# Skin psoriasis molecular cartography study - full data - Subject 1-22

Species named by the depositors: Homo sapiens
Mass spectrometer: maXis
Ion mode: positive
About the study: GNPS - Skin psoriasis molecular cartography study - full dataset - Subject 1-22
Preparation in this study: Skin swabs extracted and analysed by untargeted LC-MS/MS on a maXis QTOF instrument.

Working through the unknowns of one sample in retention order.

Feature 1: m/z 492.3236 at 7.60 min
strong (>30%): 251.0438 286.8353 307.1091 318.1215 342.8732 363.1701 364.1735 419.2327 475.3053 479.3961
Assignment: Ion formula probably C28H47NO4P+. This ion alone may not settle the call. Much of the strong signal is not assigned to this ion.

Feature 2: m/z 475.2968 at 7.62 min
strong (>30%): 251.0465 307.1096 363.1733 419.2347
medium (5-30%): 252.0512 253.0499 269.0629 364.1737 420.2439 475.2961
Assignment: Ion C28H44O4P+, likely [M+H]+ of C28H43O4P; structure open. Likely class: Organic phosphoric acids and derivatives.
Possible structures for C28H43O4P [M+H]+ (probability): bis(2,4-ditert-butylphenyl) hydrogen phosphate, CC(C)(C)c1ccc(OP(=O)(O)Oc2ccc(C(C)(C)C)cc2C(C)(C)C)c(C(C)(C)C)c1: 0.30 | bis(2,6-ditert-butylphenyl) hydrogen phosphate, CC(C)(C)c1cccc(C(C)(C)C)c1OP(=O)(O)Oc1c(C(C)(C)C)cccc1C(C)(C)C: 0.07 | CC(C)(C)CC(C)(C)c1ccc(OP(=O)(O)Oc2ccc(C(C)(C)CC(C)(C)C)cc2)cc1: 0.04 | bis(3,5-ditert-butylphenyl) hydrogen phosphate, CC(C)(C)c1cc(OP(=O)(O)Oc2cc(C(C)(C)C)cc(C(C)(C)C)c2)cc(C(C)(C)C)c1: 0.03 | something else: 0.56
Annotated peaks: m/z 251.0465 C12H12O4P+ | m/z 307.1096 C16H20O4P+ | m/z 363.1733 C20H28O4P+ | m/z 419.2347 C24H36O4P+ (loss of C4H8) | m/z 420.2439 C24H37O4P+• | m/z 475.2961 C28H44O4P+ precursor

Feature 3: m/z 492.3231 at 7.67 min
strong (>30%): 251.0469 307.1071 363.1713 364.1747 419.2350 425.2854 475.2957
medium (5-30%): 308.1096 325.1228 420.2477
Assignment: Ion formula probably C28H47NO4P+.
Annotated peaks: m/z 307.1071 C16H20O4P+ | m/z 363.1713 C20H28O4P+ | m/z 419.2350 C24H36O4P+ (loss of C4H11N) | m/z 475.2957 C28H44O4P+ (loss of NH3)

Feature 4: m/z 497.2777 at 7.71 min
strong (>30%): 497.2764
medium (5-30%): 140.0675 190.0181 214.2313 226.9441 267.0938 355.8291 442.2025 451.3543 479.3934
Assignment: The ion is C28H43NaO4P+. This ion alone may not settle the call.

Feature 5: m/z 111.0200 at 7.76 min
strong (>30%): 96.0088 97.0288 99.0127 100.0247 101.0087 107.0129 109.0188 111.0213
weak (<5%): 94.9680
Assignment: Ion formula probably C2H8O3P+. This scan alone may not settle the call. Much of the strong signal is not assigned to this ion.

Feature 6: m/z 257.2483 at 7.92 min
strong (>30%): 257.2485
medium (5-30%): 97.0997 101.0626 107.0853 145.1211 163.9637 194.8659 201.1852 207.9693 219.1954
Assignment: Ion formula probably C16H33O2+.

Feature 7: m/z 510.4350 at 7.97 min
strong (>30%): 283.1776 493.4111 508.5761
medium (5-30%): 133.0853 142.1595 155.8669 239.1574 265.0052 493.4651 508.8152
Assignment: The ion is C27H60NO7+. This scan alone may not settle the call. Much of the strong signal is not assigned to this ion.

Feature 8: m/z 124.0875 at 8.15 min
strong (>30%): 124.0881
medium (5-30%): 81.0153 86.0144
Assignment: Ion formula probably C6H10N3+. This scan alone may not settle the call.

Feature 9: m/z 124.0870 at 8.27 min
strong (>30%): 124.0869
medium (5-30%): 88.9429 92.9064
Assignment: The ion is C6H10N3+. This scan alone may not settle the call.

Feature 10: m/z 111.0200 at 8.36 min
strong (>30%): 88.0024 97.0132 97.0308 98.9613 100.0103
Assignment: Ion formula probably C2H8O3P+. This scan alone may not settle the call. Much of the strong signal is not assigned to this ion.

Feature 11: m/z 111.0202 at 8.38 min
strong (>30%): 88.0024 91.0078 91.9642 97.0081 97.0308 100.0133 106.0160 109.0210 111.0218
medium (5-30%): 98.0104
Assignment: Ion formula probably C2H8O3P+. This scan alone may not settle the call. Much of the strong signal is not assigned to this ion.

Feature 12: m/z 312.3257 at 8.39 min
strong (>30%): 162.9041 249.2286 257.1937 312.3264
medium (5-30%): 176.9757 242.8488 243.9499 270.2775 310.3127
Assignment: Ion formula probably C20H42NO+.

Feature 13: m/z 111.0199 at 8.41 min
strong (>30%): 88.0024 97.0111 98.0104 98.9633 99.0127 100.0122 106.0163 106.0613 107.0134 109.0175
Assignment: Ion formula probably C2H8O3P+. This scan alone may not settle the call. Much of the strong signal is not assigned to this ion.

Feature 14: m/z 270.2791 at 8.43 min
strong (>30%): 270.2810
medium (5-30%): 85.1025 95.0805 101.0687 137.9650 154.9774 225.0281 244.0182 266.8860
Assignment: Ion formula probably C17H36NO+.

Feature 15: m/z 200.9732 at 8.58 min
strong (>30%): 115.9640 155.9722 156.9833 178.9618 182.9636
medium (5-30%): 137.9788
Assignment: Losses from the precursor: H2O to 182.9636, CO2 to 156.9833. Formula: undetermined. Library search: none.
